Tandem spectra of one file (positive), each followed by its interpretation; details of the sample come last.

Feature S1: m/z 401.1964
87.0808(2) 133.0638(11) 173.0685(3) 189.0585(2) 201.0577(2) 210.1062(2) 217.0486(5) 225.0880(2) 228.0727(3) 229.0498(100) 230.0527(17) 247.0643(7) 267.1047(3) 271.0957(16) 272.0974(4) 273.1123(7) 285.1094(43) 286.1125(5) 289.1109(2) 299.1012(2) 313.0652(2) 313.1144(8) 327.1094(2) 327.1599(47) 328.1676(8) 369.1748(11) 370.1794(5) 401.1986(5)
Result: Best ion formula, uncertain: C23H29O6+. Retention 3.9 min.
Structure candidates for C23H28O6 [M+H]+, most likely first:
- CCCCCCC(=O)OC(CC=C(C)C)C1=CC(=O)c2c(O)ccc(O)c2C1=O 23%
- none of these 77%
Fragment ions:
- m/z 401.1986 precursor
- m/z 327.1599 C20H23O4+ loss of C3H6O2
- m/z 285.1094 C17H17O4+
- m/z 273.1123 C16H17O4+
- m/z 271.0957 C16H15O4+
- m/z 229.0498 C13H9O4+
- m/z 217.0486 C12H9O4+
- m/z 133.0638 C9H9O+

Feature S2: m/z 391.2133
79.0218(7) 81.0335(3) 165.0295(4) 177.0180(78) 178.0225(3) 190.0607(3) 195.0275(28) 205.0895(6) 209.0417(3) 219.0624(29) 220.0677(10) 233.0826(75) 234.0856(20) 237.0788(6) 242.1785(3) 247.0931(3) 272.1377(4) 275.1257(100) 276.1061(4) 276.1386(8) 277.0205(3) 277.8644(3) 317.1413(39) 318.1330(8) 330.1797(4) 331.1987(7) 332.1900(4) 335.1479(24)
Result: Likely formula C22H30O6 ([M+H]+, ion C22H31O6+). Retention 4.1 min.
Fragment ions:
- m/z 335.1479 C18H23O6+ loss of C4H8
- m/z 317.1413 C18H21O5+ loss of C4H10O
- m/z 275.1257 C16H19O4+
- m/z 233.0826 C13H13O4+
- m/z 195.0275 C9H7O5+
- m/z 177.0180 C9H5O4+

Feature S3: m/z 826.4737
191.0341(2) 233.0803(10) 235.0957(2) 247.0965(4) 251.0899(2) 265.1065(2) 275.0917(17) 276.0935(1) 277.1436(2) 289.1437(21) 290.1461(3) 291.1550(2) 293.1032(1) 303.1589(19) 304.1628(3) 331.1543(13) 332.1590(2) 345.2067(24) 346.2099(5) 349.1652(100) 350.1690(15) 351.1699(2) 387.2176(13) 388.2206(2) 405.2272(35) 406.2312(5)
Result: Best ion formula, uncertain: C46H68NO12+. Retention 4.2 min.
Fragment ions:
- m/z 405.2272 C23H33O6+
- m/z 387.2176 C23H31O5+
- m/z 349.1652 C19H25O6+
- m/z 345.2067 C21H29O4+
- m/z 331.1543 C19H23O5+
- m/z 303.1589 C18H23O4+
- m/z 289.1437 C17H21O4+
- m/z 275.0917 C15H15O5+
- m/z 247.0965 C14H15O4+
- m/z 233.0803 C13H13O4+

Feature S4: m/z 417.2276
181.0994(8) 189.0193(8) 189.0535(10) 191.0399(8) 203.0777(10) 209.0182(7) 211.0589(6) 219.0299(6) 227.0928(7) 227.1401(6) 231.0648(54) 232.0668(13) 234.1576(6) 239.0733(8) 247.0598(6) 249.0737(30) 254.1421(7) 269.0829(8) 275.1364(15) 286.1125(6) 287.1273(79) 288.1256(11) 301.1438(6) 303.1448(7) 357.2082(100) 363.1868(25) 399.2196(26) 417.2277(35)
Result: [M+H]+ of C24H32O6; a weak lead is CCCCCC(CC(=O)O)c1c2c(c(O)c3c1OC(C)C(C)C3=O)C=CC(C)(C)O2 or something close to it. Likely class: Benzopyrans. Retention 4.3 min.
Structure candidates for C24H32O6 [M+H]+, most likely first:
- CCCCCC(CC(=O)O)c1c(O)c2c(c3c1OC(C)(C)C=C3)OC(C)C(C)C2=O 30%
- CCCCCC(CC(=O)O)c1c2c(c(O)c3c1OC(C)C(C)C3=O)C=CC(C)(C)O2 30%
- none of these 40%
Fragment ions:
- m/z 417.2277 precursor
- m/z 399.2196 C24H31O5+ loss of H2O
- m/z 357.2082 C22H29O4+ loss of C2H4O2
- m/z 301.1438 C18H21O4+
- m/z 287.1273 C17H19O4+
- m/z 249.0737 C13H13O5+
- m/z 247.0598 C13H11O5+
- m/z 231.0648 C13H11O4+
- m/z 227.0928 C11H15O5+
- m/z 219.0299 C11H7O5+
- m/z 211.0589 C10H11O5+
- m/z 189.0535 C11H9O3+
- m/z 181.0994 C14H13+

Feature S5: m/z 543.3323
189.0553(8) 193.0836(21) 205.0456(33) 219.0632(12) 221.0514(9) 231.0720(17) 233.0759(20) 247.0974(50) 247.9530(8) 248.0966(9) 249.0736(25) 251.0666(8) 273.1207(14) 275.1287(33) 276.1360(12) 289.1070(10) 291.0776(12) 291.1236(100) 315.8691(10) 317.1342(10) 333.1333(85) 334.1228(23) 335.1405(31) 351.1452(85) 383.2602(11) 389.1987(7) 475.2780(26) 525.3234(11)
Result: Likely formula C32H46O7 ([M+H]+, ion C32H47O7+). This scan alone may not settle the call. Retention 4.3 min.
Fragment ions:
- m/z 525.3234 C32H45O6+ loss of H2O
- m/z 389.1987 C22H29O6+
- m/z 383.2602 C25H35O3+
- m/z 351.1452 C18H23O7+
- m/z 333.1333 C18H21O6+
- m/z 291.1236 C16H19O5+
- m/z 289.1070 C16H17O5+
- m/z 275.1287 C16H19O4+
- m/z 249.0736 C13H13O5+
- m/z 247.0974 C14H15O4+
- m/z 219.0632 C12H11O4+
- m/z 189.0553 C11H9O3+

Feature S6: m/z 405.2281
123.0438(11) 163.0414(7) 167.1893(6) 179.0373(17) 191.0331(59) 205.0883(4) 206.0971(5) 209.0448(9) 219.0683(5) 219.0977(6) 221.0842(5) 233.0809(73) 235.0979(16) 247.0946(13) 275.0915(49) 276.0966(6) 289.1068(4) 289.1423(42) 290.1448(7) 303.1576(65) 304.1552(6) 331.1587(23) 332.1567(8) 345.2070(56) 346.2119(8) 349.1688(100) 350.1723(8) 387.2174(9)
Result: Tentatively CCCC(CC(=O)O)c1c(OC)c(CC=C(C)C)c(O)c2c1OC(C)C(C)C2=O (C23H32O6, [M+H]+). Retention 4.3 min.
Structure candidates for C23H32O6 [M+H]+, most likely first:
- CCCC(CC(=O)O)c1c(OC)c(CC=C(C)C)c(O)c2c1OC(C)C(C)C2=O 52%
- CCCC(CC(=O)O)c1c(O)c2c(c(CC=C(C)C)c1OC)OC(C)C(C)C2=O 8%
- CCCC(CC(=O)OC)c1c(O)c(CC=C(C)C)c(O)c2c1OC(C)C(C)C2=O 3%
- none of these 37%
Fragment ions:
- m/z 387.2174 C23H31O5+ loss of H2O
- m/z 349.1688 C19H25O6+ loss of C4H8
- m/z 345.2070 C21H29O4+ loss of C2H4O2
- m/z 303.1576 C18H23O4+
- m/z 289.1423 C17H21O4+
- m/z 289.1068 C16H17O5+
- m/z 275.0915 C15H15O5+
- m/z 247.0946 C14H15O4+
- m/z 235.0979 C13H15O4+
- m/z 233.0809 C13H13O4+
- m/z 209.0448 C10H9O5+
- m/z 205.0883 C12H13O3+
- m/z 191.0331 C10H7O4+
- m/z 123.0438 C7H7O2+

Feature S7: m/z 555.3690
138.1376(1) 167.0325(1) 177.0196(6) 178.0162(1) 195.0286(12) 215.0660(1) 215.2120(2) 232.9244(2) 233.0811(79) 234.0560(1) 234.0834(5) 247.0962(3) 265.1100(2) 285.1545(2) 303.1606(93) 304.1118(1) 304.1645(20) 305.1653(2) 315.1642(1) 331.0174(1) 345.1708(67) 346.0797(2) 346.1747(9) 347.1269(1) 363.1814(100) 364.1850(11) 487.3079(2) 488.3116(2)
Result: Likely formula C34H50O6 ([M+H]+, ion C34H51O6+). Likely class: Benzopyrans. Retention 4.4 min.
Structure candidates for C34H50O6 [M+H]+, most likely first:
- C=C(C)C(CC=C(C)C)CC1(CC=C(C)C)C(=O)C(C(CCC)CC(=O)OC)=C(OC)C2=C1OC(C)C(C)C2=O 6%
- C=C(C)C1CC(CC2(CC=C(C)C)C(=O)C3=C(OC(C)C(C)C3=O)C(C(CCCCC)CC(=O)O)=C2O)C1(C)C 5%
- C=C(C)CCC(CC1(CC=C(C)C)C(=O)C(C(CCC)CC(=O)OC)=C2OC(C)C(C)C(=O)C2=C1OC)C(=C)C 4%
- C=C(C)C1CC(CC2(CC=C(C)C)C(=O)C(C(CCC)CC(=O)OC)=C3OC(C)C(C)C(=O)C3=C2OC)C1(C)C 3%
- none of these 82%
Fragment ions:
- m/z 363.1814 C20H27O6+
- m/z 345.1708 C20H25O5+
- m/z 303.1606 C18H23O4+
- m/z 233.0811 C13H13O4+
- m/z 195.0286 C9H7O5+
- m/z 177.0196 C9H5O4+

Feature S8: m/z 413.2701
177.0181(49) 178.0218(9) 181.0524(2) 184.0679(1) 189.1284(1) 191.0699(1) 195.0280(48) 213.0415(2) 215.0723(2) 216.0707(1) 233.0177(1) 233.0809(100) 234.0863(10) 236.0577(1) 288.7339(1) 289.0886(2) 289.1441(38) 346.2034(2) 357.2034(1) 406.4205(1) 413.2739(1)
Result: Best ion formula, uncertain: C26H37O4+. Retention 4.4 min.
Structure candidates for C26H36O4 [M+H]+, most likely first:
- CC(C)=CCC1=C2OC(C)(C)C=CC2(CC=C(C)C)C(=O)C(C(=O)CC(C)C)=C1O 14%
- CCC(C)C(=O)C1=C(O)C(CC=C(C)C)=C2OC(C)(C)C=CC2(CC=C(C)C)C1=O (in silico) 4%
- none of these 82%
Fragment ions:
- m/z 289.1441 C17H21O4+
- m/z 233.0809 C13H13O4+
- m/z 177.0181 C9H5O4+

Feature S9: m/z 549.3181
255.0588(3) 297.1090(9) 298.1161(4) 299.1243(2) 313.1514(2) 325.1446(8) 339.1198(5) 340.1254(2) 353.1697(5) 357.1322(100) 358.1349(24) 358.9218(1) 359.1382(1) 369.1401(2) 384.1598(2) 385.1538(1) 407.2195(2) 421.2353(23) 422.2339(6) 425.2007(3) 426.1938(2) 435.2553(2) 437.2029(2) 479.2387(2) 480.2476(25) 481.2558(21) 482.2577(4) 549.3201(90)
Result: [M+Na]+ of C32H46O6; a weak lead is C=C(C)C(CC=C(C)C)CC1(CC=C(C)C)C(=O)C2=C(OC(C)C(C)C2=O)C(C(CCC)CC(=O)O)=C1O or something close to it. Retention 4.5 min.
Structure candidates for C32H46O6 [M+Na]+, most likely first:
- C=C(C)C(CC=C(C)C)CC1(CC=C(C)C)C(=O)C2=C(OC(C)C(C)C2=O)C(C(CCC)CC(=O)O)=C1O 24%
- C=C(C)CCC1(CC2CC(C(=C)C)C2(C)C)C(=O)C2=C(OC(C)C(C)C2=O)C(C(CCC)CC(=O)O)=C1O 20%
- C=C(C)C1C(CC2(CC=C(C)C)C(=O)C(C(CCC)CC(=O)O)=C3OC(C)(C)CC(=O)C3=C2O)CC1(C)C 7%
- C=C(C)CCC(CC1(CC=C(C)C)C(=O)C(C(CCC)CC(=O)O)=C(O)C2=C1OC(C)C(C)C2=O)C(=C)C 6%
- none of these 43%
Fragment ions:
- m/z 549.3201 precursor
- m/z 481.2558 C27H38NaO6+ loss of C5H8
- m/z 353.1697 C20H26NaO4+

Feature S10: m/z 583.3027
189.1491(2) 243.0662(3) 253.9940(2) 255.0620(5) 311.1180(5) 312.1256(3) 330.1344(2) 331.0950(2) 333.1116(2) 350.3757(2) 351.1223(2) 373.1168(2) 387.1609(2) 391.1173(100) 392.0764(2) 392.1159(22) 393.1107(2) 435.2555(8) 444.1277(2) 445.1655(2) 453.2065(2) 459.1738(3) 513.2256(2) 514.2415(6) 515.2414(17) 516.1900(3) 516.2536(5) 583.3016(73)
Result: Likely formula C35H44O6 ([M+Na]+, ion C35H44NaO6+). Retention 4.6 min.
Fragment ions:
- m/z 583.3016 precursor
- m/z 515.2414 C30H36NaO6+ loss of C5H8
- m/z 255.0620 C13H12NaO4+

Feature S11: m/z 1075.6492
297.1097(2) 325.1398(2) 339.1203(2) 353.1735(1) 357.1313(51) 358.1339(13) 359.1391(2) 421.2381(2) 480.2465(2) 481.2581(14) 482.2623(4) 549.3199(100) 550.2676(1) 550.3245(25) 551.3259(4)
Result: The ion is C64H92NaO12+. Another ion of the same compound would help confirm this. Much of the strong signal is not assigned to this ion. Retention 4.7 min.

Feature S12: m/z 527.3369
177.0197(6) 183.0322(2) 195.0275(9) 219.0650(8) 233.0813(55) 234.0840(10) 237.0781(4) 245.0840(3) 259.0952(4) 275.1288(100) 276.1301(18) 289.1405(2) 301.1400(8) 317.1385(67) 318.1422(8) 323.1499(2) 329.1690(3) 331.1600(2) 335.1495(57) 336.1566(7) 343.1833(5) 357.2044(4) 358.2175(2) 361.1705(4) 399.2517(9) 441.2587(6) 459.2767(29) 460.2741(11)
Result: [M+H]+ of C32H46O6; a weak lead is C=C(C)C(CC=C(C)C)CC1(CC=C(C)C)C(=O)C2=C(OC(C)C(C)C2=O)C(C(CCC)CC(=O)O)=C1O or something close to it. Retention 4.7 min.
Structure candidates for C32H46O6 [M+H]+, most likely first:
- C=C(C)C(CC=C(C)C)CC1(CC=C(C)C)C(=O)C2=C(OC(C)C(C)C2=O)C(C(CCC)CC(=O)O)=C1O 32%
- Inophylloidic acid, C=C(C)CCC1(CC2CC(C(=C)C)C2(C)C)C(=O)C(C(CCC)CC(=O)O)=C2OC(C)C(C)C(=O)C2=C1O 14%
- C=C(C)CCC(CC1(CC=C(C)C)C(=O)C(C(CCC)CC(=O)O)=C(O)C2=C1OC(C)C(C)C2=O)C(=C)C 12%
- none of these 42%
Fragment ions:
- m/z 459.2767 C27H39O6+ loss of C5H8
- m/z 441.2587 C27H37O5+ loss of C5H10O
- m/z 399.2517 C25H35O4+
- m/z 335.1495 C18H23O6+
- m/z 317.1385 C18H21O5+
- m/z 301.1400 C18H21O4+
- m/z 275.1288 C16H19O4+
- m/z 259.0952 C15H15O4+
- m/z 233.0813 C13H13O4+
- m/z 219.0650 C12H11O4+
- m/z 195.0275 C9H7O5+
- m/z 177.0197 C9H5O4+

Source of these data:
Instrument: Maxis II HD Bruker q-TOF
Study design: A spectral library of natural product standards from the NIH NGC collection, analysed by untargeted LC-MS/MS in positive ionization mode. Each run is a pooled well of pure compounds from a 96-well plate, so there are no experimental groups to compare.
Run type: standard
Material: 3-(1-carboxyethenoxy)benzoic acid
Data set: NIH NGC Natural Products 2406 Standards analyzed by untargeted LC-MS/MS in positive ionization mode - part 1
